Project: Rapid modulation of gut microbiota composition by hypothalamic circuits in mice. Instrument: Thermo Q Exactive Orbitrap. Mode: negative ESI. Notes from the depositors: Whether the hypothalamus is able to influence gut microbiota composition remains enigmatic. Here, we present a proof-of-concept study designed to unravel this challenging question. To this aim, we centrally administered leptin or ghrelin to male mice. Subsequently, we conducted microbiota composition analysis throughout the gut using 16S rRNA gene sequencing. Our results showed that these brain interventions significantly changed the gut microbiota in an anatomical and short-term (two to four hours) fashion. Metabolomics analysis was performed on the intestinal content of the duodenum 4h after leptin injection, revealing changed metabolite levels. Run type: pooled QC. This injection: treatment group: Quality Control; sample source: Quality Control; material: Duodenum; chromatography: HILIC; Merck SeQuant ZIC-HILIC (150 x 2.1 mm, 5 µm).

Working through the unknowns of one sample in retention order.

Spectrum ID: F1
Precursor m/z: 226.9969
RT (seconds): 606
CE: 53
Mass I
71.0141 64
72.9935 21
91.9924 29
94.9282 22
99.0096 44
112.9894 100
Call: By mass alone: 72.9935 C2HO3-, 71.0141 C3H3O2-.

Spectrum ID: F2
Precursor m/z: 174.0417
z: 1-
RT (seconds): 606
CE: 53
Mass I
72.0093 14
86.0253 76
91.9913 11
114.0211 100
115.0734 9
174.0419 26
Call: Losses from the precursor: C2H4O2 to 114.0211. By mass alone: 86.0253 C3H4NO2-, 72.0093 C2H2NO2-.

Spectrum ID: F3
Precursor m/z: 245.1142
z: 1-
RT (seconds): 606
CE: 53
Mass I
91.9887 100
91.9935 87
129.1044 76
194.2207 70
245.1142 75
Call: Ion formula C10H17N2O5-; adduct and structure open. A better scan would help confirm this. Much of the strong signal is not assigned to this ion.

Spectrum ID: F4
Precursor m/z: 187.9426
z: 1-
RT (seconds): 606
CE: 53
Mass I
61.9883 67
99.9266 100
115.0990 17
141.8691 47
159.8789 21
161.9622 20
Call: Likely inorganic or metal-containing ion.

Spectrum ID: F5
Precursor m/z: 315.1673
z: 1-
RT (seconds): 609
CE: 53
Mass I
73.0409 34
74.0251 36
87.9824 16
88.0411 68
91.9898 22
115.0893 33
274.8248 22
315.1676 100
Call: Likely formula C13H24N4O5 ([M-H]-, ion C13H23N4O5-).

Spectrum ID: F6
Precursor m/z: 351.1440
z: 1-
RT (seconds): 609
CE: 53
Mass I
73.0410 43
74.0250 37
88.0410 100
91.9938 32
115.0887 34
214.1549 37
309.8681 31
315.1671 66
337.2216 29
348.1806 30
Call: Ion formula C13H24ClN4O5-; adduct and structure open. Another ion of the same compound would help confirm this.

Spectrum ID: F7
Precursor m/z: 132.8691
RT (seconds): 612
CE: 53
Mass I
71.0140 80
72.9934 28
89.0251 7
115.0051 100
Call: Unassigned. The spectrum may be mixed.

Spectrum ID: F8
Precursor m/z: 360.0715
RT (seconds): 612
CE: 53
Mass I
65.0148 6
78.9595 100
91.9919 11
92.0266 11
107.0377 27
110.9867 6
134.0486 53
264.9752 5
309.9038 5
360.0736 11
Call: Tentatively COP(=O)(O)OCC1OC(n2cnc3c(N)ncnc32)C(O)C1O (C11H16N5O7P, [M-H]-). A better scan would help confirm this.
Chance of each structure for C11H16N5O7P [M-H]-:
COP(=O)(O)OCC1OC(n2cnc3c(N)ncnc32)C(O)C1O: 62%
COP(=O)(O)OC1C(CO)OC(n2cnc3c(N)ncnc32)C1O: 7%
2'-O-methyladenosine 5'-monophosphate, COC1C(O)C(COP(=O)(O)O)OC1n1cnc2c(N)ncnc21: 3%
other: 28%

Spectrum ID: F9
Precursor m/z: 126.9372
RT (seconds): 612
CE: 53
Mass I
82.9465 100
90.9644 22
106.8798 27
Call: Likely inorganic or metal-containing ion. A better scan would help confirm this.

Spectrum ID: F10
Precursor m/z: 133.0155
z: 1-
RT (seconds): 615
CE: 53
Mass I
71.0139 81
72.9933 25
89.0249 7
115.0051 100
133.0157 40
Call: Ion formula probably C5HN4O-. A better scan would help confirm this.

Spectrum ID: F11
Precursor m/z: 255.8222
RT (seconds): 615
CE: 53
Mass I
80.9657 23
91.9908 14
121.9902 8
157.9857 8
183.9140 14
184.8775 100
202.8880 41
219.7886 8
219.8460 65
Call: Likely inorganic or metal-containing ion.

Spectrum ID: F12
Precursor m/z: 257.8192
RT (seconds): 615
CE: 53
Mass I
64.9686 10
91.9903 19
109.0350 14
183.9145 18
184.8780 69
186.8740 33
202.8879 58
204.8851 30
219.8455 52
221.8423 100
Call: Likely inorganic or metal-containing ion.

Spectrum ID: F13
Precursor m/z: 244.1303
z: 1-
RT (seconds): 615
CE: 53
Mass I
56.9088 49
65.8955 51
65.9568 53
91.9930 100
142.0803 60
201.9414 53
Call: Ion formula C10H18N3O4-; adduct and structure open. A better scan would help confirm this. Much of the strong signal is not assigned to this ion.

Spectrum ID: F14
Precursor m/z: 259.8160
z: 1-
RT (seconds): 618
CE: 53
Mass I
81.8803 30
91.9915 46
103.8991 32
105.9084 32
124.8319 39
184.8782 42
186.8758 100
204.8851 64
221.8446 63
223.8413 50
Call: Likely inorganic or metal-containing ion.

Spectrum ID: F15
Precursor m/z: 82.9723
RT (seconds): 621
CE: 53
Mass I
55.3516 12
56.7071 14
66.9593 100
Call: Likely inorganic or metal-containing ion. A better scan would help confirm this.

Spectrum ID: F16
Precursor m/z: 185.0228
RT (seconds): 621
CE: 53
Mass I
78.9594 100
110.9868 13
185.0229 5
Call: Likely inorganic or metal-containing ion.

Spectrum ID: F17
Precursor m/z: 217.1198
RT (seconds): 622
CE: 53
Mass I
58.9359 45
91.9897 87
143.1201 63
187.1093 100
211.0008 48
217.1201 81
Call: Ion formula probably C9H17N2O4-. A better scan would help confirm this.

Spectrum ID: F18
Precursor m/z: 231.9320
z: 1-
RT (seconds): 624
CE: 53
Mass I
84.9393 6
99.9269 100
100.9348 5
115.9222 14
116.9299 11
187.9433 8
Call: Likely inorganic or metal-containing ion.

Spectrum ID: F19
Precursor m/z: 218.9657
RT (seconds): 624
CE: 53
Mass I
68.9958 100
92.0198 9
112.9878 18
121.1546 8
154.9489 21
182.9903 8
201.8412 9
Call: Ion formula probably C3H2ClF6O2-.

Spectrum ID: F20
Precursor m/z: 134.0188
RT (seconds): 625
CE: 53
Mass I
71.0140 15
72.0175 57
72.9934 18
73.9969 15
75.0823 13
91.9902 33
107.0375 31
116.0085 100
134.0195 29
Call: Losses from the precursor: H2O to 116.0085, C2H4O2 to 73.9969.

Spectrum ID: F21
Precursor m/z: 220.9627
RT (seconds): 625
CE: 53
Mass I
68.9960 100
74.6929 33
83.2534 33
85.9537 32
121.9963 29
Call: Ion formula probably C3H2ClF6O2-. The selected precursor is its M+2 isotope peak.

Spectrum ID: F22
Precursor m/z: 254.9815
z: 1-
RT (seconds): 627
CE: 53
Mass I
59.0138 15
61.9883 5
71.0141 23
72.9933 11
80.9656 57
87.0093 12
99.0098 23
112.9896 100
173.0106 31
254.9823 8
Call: Ion formula probably C6H7O9S-.

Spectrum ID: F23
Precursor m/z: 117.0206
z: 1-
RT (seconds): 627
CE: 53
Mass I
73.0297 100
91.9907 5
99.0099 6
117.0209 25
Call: Ion formula probably C5HN4-. Another ion of the same compound would help confirm this.

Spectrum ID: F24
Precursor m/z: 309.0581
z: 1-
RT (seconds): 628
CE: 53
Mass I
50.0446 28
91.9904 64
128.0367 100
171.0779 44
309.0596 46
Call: Ion formula C10H17N2O5S2-; adduct and structure open. A better scan would help confirm this.

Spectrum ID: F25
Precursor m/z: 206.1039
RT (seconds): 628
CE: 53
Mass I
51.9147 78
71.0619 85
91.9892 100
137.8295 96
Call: Ion formula probably C8H16NO5-. A better scan would help confirm this. Much of the strong signal is not assigned to this ion.

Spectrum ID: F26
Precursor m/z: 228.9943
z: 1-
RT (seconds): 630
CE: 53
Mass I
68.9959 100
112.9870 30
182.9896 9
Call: Ion formula probably C4H3F6O4-.

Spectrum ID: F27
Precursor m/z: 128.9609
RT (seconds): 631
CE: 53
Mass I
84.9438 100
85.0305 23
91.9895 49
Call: Likely inorganic or metal-containing ion. A better scan would help confirm this.

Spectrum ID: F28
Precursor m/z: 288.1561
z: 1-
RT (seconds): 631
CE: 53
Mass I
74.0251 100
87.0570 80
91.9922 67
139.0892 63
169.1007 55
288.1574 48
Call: Ion formula probably C12H22N3O5-. A better scan would help confirm this.

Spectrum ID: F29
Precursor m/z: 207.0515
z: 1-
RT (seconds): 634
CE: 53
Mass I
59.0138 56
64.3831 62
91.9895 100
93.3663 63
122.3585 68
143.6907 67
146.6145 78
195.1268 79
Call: Ion formula probably C7H11O7-. A better scan would help confirm this. Much of the strong signal is not assigned to this ion.

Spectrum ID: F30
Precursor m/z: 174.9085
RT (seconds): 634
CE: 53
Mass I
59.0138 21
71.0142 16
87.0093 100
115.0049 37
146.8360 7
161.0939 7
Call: Unassigned. The spectrum may be mixed.
